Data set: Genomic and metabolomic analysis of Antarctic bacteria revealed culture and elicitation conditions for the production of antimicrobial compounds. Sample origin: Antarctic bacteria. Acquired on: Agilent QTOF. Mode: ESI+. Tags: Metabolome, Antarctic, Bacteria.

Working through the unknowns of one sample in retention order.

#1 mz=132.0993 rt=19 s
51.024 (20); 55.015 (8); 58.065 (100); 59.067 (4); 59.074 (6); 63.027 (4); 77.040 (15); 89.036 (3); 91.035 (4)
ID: Small ions: 58.065 C3H8N+. Formula: undetermined. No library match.

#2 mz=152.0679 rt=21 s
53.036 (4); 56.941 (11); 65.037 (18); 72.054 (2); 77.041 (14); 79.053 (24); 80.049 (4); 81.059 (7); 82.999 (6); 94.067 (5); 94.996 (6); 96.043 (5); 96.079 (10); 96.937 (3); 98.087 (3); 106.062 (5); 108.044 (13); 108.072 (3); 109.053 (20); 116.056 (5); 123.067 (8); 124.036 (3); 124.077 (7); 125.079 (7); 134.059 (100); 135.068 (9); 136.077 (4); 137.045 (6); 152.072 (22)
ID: Best ion formula, uncertain: C6H11NNaO2+. A better scan would help confirm this.

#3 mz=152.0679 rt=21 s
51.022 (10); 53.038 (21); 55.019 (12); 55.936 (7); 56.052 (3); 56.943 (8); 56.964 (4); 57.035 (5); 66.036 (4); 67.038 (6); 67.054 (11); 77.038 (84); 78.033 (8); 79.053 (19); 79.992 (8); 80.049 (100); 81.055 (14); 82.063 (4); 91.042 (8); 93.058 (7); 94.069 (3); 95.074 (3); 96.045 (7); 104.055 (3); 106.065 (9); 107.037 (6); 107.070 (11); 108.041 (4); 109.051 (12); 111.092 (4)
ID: Best ion formula, uncertain: C6H11NNaO2+. A better scan would help confirm this.
Peaks:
53.038: C4H5+ (loss of C2H6NNaO2)
55.019: C3H3O+ (loss of C3H8NNaO)
57.035: C3H5O+ (loss of C3H6NNaO)
67.054: C5H7+ (loss of CH4NNaO2)
77.038: C6H5+ (loss of H6NNaO2)
78.033: C5H4N+ (loss of CH7NaO2)
80.049: C5H6N+ (loss of CH5NaO2)
96.045: C5H6NO+ (loss of CH5NaO)
Chance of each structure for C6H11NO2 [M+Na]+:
Nipecotic acid, O=C(O)C1CCCNC1, p=0.17
Isonipecotic acid, O=C(O)C1CCNCC1, p=0.04
none of these, p=0.79

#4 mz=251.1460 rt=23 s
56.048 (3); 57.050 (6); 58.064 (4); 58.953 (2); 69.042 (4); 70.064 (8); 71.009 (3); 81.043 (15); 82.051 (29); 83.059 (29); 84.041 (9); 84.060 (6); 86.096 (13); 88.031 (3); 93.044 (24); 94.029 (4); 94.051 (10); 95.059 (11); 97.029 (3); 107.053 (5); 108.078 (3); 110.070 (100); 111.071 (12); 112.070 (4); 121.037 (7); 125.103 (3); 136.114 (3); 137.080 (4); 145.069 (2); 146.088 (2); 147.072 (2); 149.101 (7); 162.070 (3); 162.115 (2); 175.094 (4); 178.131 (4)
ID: Small ions: 86.096 C5H12N+, 70.064 C4H8N+. Formula: undetermined. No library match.

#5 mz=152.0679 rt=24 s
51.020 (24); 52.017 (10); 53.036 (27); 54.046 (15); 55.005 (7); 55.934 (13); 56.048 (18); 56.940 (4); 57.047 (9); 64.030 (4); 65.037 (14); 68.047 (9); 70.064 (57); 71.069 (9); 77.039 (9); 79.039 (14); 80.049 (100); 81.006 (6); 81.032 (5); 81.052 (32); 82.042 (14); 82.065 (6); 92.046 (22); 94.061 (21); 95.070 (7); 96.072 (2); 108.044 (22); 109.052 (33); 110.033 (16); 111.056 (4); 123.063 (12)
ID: Best ion formula, uncertain: C6H11NNaO2+. A better scan would help confirm this.
Peaks:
68.047: C2H7NNa+ (loss of C4H4O2)
70.064: C4H8N+ (loss of C2H3NaO2)
77.039: C6H5+ (loss of H6NNaO2)
80.049: C5H6N+ (loss of CH5NaO2)
82.065: C5H8N+ (loss of CH3NaO2)
92.046: C4H7NNa+ (loss of C2H4O2)

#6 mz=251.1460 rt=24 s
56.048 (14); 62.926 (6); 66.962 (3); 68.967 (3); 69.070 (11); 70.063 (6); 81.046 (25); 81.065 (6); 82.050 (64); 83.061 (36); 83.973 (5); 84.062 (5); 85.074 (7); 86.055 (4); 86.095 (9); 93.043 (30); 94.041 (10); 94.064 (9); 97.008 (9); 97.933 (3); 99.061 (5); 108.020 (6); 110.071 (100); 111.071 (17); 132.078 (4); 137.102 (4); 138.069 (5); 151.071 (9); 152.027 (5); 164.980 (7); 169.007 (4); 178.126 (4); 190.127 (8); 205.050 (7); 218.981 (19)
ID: Small ions: 86.095 C5H12N+, 83.061 C4H7N2+, 70.063 C4H8N+, 69.070 C5H9+, 56.048 C3H6N+. Formula: undetermined. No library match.

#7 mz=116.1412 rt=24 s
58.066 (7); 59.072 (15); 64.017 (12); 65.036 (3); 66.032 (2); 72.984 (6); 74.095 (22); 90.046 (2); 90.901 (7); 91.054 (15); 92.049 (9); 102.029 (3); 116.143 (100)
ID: Neutral losses: C3H6 to 74.095. Small ions: 74.095 C4H12N+. Formula: undetermined. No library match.

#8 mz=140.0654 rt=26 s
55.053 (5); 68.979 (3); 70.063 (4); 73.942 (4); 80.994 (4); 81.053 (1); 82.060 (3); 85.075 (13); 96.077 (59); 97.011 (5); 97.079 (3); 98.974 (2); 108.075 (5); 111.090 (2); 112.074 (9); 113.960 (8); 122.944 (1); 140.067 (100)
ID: Small ions: 55.053 C4H7+. Formula: undetermined. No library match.

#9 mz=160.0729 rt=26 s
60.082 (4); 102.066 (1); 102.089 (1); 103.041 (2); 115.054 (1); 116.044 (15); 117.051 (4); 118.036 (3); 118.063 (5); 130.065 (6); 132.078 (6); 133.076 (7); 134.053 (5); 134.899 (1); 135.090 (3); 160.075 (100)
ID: Neutral losses: CO to 132.078, C2H2O to 118.063. Small ions: 60.082 C3H10N+. Formula: undetermined. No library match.

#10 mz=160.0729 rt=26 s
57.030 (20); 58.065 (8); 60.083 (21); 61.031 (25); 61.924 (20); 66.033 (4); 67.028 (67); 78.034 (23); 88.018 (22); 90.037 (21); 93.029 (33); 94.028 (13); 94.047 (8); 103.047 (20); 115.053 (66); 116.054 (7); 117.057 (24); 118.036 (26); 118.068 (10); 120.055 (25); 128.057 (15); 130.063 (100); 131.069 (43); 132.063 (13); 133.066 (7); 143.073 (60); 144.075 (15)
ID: Best ion formula, uncertain: C8H11NNaO+. A better scan would help confirm this.

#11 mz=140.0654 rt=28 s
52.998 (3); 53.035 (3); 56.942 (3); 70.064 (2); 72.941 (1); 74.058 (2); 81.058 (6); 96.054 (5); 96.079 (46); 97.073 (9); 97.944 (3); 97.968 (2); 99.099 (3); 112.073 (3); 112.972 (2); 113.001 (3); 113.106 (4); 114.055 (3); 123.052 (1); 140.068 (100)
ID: Formula: undetermined. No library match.

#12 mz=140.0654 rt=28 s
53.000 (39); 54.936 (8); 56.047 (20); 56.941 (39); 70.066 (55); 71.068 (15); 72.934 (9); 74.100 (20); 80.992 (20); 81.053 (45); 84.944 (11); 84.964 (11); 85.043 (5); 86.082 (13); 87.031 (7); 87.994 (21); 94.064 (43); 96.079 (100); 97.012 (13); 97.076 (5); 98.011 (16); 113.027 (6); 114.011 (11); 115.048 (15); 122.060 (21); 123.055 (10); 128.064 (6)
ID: Neutral losses: C3H9N to 80.992. Formula: undetermined. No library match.

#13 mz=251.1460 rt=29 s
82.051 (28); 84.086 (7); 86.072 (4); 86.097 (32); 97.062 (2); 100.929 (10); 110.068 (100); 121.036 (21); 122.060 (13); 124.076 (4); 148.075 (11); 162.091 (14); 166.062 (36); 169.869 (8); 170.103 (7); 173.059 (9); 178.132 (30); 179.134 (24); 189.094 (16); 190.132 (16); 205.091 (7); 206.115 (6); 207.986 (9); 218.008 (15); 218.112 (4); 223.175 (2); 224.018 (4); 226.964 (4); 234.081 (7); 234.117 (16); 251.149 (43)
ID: Small ions: 86.097 C5H12N+. Candidate ion formulas, none certain: C10H20N4NaO2+, score 0.14. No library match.

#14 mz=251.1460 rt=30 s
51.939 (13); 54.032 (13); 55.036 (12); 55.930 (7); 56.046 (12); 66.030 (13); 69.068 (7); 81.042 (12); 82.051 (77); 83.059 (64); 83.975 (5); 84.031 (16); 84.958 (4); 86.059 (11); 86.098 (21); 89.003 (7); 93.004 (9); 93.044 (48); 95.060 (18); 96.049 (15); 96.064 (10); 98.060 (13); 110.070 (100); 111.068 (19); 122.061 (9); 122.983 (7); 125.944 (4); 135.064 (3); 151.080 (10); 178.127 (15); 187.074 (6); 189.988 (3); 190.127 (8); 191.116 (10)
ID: Small ions: 86.098 C5H12N+, 86.059 C4H8NO+, 54.032 C3H4N+. Formula: undetermined. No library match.

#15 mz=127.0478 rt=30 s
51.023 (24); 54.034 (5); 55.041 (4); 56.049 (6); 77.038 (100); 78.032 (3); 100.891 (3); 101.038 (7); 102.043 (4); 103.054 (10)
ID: Small ions: 56.049 C3H6N+. Formula: undetermined. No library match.

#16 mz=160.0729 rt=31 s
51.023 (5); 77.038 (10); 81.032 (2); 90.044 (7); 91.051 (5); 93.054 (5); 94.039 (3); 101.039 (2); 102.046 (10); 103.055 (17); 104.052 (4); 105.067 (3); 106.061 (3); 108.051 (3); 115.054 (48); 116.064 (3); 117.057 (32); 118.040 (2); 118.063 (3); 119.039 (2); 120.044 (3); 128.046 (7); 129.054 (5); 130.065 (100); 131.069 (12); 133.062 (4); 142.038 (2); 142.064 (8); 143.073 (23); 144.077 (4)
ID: [M+H]+ of C10H9NO; best candidate, uncertain: quinolin-4-ylmethanol, OCc1ccnc2ccccc12. Class: Quinolines and derivatives.
Peaks:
51.023: C4H3+ (loss of C6H7NO)
77.038: C6H5+ (loss of C4H5NO)
103.055: C8H7+ (loss of C2H3NO)
115.054: C9H7+ (loss of CH3NO)
130.065: C9H8N+ (loss of CH2O)
142.064: C10H8N+ (loss of H2O)
Chance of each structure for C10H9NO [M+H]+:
quinolin-4-ylmethanol, OCc1ccnc2ccccc12, p=0.57
none of these, p=0.43
